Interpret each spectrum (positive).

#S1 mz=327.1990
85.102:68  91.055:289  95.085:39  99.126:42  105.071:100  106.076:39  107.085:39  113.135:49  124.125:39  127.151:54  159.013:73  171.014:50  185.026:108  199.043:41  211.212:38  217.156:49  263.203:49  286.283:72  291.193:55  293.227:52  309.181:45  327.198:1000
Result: Peaks explained: 185.026 C8H9O3S+, 105.071 C8H9+, 91.055 C7H7+. Best ion formula, uncertain: C18H31O3S+. Possibly formed in the source. Observed at 5.9 min.

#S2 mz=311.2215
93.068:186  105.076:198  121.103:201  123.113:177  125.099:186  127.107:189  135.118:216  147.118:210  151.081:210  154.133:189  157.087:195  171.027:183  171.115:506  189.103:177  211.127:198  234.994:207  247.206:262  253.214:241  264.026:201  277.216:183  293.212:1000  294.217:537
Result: Losses from the precursor: H2O to 293.212, CH2O2 + H2O to 247.206. Best ion formula, uncertain: C18H31O4+. Some main peaks are unassigned, so the spectrum may be mixed. Observed at 5.9 min.

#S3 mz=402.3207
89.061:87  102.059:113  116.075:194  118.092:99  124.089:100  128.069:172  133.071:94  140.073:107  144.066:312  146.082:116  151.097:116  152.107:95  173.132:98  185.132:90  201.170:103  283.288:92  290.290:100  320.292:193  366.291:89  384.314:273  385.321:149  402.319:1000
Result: Best ion formula, uncertain: C22H44NO5+. A better scan would help confirm this. Observed at 5.9 min.

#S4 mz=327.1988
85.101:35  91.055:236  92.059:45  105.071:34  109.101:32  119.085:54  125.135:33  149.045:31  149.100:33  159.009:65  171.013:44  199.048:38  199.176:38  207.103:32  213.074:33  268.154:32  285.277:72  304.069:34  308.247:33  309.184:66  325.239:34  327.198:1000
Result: Assigned ions: 119.085 C9H11+, 91.055 C7H7+. Best ion formula, uncertain: C18H31O3S+. Possibly formed in the source. Observed at 6.0 min.

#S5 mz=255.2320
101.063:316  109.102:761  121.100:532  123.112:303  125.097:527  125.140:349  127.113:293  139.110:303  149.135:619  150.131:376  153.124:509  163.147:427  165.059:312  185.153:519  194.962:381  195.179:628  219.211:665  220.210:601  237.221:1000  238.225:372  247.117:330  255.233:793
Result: Losses from the precursor: H2O to 237.221, 2 H2O to 219.211. Fragments: 237.221 C16H29O+, 219.211 C16H27+, 109.102 C8H13+. Ion formula C16H31O2+; adduct and structure open. Some main peaks are unassigned, so the spectrum may be mixed. Observed at 6.0 min.

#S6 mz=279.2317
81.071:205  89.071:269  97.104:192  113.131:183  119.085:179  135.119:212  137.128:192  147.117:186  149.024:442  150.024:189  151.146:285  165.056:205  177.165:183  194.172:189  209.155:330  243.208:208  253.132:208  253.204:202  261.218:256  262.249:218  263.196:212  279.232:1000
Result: Fragments: 209.155 C13H21O2+, 147.117 C11H15+, 81.071 C6H9+. Ion formula C18H31O2+; adduct and structure open. Some main peaks are unassigned, so the spectrum may be mixed. Observed at 6.0 min.

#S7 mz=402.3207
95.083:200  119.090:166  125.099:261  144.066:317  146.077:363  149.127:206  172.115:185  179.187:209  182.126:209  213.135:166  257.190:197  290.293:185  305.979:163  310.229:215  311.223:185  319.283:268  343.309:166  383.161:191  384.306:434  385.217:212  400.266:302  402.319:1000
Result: Best ion formula, uncertain: C22H44NO5+. A better scan would help confirm this. Some main peaks are unassigned, so the spectrum may be mixed. Observed at 6.0 min.

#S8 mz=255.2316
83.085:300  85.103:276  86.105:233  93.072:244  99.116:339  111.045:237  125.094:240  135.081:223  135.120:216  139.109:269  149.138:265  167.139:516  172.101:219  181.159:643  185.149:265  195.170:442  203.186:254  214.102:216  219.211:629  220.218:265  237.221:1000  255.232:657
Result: Losses from the precursor: H2O to 237.221, 2 H2O to 219.211. Peaks explained: 237.221 C16H29O+, 181.159 C12H21O+. Ion formula C16H31O2+; adduct and structure open. Some main peaks are unassigned, so the spectrum may be mixed. Observed at 6.0 min.

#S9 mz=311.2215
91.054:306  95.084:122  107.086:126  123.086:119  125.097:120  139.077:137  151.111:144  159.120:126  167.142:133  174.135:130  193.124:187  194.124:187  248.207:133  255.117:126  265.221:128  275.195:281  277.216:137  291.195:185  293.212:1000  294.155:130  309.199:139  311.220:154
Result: Losses from the precursor: H2O to 293.212. Assigned ions: 293.212 C18H29O3+, 151.111 C10H15O+, 125.097 C8H13O+, 107.086 C8H11+, 91.054 C7H7+. Likely formula C18H30O4 ([M+H]+, ion C18H31O4+). Observed at 6.0 min.

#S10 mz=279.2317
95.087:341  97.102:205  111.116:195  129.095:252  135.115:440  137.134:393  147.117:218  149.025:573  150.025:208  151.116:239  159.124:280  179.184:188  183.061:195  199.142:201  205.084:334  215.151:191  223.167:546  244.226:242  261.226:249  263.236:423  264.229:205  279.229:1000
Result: By mass alone: 147.117 C11H15+, 111.116 C8H15+, 97.102 C7H13+. Observed at 6.0 min.

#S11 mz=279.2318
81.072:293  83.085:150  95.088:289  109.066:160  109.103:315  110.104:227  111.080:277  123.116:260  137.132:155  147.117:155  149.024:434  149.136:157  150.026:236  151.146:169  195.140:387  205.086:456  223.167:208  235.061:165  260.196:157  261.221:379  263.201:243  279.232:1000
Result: Losses from the precursor: H2O to 261.221. Assigned ions: 261.221 C18H29O+, 123.116 C9H15+, 111.080 C7H11O+. Ion formula C18H31O2+; adduct and structure open. Some main peaks are unassigned, so the spectrum may be mixed. Observed at 6.0 min.

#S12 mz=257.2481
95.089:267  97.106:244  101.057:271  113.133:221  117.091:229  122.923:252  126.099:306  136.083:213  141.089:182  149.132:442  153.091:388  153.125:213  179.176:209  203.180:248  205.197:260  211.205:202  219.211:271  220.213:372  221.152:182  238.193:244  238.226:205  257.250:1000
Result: Losses from the precursor: C2H6O to 211.205. By mass alone: 113.133 C8H17+. Observed at 6.1 min.

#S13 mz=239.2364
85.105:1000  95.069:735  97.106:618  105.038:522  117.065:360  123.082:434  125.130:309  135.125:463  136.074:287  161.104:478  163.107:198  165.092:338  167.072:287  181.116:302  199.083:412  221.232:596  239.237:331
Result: Best ion formula, uncertain: C16H31O+. A better scan would help confirm this. Some main peaks are unassigned, so the spectrum may be mixed. Observed at 6.1 min.

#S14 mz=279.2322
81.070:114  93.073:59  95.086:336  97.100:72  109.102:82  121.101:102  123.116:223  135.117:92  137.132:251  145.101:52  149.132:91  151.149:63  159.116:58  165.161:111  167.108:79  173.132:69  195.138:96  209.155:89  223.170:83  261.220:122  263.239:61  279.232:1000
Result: Losses from the precursor: C4H8 to 223.170. Ion formula C18H31O2+; adduct and structure open. Estimated probability 1.00. Observed at 6.2 min.

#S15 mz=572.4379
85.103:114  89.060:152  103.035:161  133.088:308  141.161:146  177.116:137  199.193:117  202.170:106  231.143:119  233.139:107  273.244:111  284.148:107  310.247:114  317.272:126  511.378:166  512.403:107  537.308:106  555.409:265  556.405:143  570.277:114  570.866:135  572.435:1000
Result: Losses from the precursor: NH3 to 555.409. Main product ions: 555.409 C28H59O10+, 89.060 C4H9O2+. Best ion formula, uncertain: C28H62NO10+. Observed at 6.3 min.

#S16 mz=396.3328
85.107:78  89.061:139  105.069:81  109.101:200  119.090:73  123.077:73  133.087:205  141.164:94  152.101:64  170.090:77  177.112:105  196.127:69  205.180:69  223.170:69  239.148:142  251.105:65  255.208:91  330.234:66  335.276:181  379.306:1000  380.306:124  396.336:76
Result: Losses from the precursor: NH3 to 379.306. Likely formula C20H42O6 ([M+NH4]+, ion C20H46NO6+). Class: Organooxygen compounds. A better scan would help confirm this. Estimated probability 0.92. Observed at 6.3 min.
Chance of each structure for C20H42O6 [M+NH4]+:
- 2-[2-[2-[2-(2-decoxyethoxy)ethoxy]ethoxy]ethoxy]ethanol, CCCCCCCCCCOCCOCCOCCOCCOCCO (31%)
- CC(C)CCCCCCCOCCOCCOCCOCCOCCO (10%)
- CCCCCCC(C)CCOCCOCCOCCOCCOCCO (5%)
- CCCCC(C)CCCCOCCOCCOCCOCCOCCO (5%)
- CCCCCCCC(C)COCCOCCOCCOCCOCCO (4%)
- other (45%)

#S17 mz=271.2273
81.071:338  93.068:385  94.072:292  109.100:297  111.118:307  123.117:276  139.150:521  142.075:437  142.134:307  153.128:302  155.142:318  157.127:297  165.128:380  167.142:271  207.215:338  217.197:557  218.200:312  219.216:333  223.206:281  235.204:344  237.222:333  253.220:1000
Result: By mass alone: 153.128 C10H17O+, 123.117 C9H15+. Observed at 6.3 min.

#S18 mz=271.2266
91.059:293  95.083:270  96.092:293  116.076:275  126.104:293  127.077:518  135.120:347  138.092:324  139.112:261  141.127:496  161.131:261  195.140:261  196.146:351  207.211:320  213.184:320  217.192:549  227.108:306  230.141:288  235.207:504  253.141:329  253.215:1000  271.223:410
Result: Losses from the precursor: H2O to 253.215, CH2O2 + H2O to 207.211. Fragment formulas: 253.215 C16H29O2+, 235.207 C16H27O+, 207.211 C15H27+, 141.127 C9H17O+. Ion formula C16H31O3+; adduct and structure open. Some main peaks are unassigned, so the spectrum may be mixed. Observed at 6.3 min.

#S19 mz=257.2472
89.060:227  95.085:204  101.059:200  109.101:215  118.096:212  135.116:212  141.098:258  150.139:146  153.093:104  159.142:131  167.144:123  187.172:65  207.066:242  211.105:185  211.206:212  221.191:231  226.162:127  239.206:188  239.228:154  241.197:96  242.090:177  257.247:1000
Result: Best ion formula, uncertain: C16H33O2+. A better scan would help confirm this. Observed at 6.3 min.

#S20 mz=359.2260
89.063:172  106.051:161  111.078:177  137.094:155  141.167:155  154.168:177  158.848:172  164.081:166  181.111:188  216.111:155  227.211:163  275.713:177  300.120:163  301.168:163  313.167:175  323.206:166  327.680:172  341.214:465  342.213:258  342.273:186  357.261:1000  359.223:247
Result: Losses from the precursor: H2O to 341.214, 2 H2O to 323.206. Observed at 6.4 min.

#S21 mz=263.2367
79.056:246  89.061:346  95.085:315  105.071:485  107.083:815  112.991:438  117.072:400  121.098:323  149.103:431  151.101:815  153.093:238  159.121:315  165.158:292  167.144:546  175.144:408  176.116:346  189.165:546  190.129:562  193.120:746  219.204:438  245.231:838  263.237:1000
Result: Ion formula C18H31O+; adduct and structure open. A better scan would help confirm this. Some main peaks are unassigned, so the spectrum may be mixed. Observed at 6.4 min.

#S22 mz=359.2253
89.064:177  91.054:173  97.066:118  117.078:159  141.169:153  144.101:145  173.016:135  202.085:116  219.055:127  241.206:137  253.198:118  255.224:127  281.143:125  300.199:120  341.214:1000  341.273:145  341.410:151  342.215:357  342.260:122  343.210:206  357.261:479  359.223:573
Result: Losses from the precursor: H2O to 341.214. By mass alone: 91.054 C7H7+. Commonly read as 91.054 (benzyl or tropylium), though other structures fit. Observed at 6.4 min.

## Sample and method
Organism or sample type: Homo sapiens
Instrument: maXis
Study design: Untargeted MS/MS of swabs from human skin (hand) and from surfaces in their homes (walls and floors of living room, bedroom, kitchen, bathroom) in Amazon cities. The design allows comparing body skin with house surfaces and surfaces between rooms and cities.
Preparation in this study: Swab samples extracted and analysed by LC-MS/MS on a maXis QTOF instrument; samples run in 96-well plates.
Material: skin of right hand
Data set: Amazon skin and environmental samples
MassIVE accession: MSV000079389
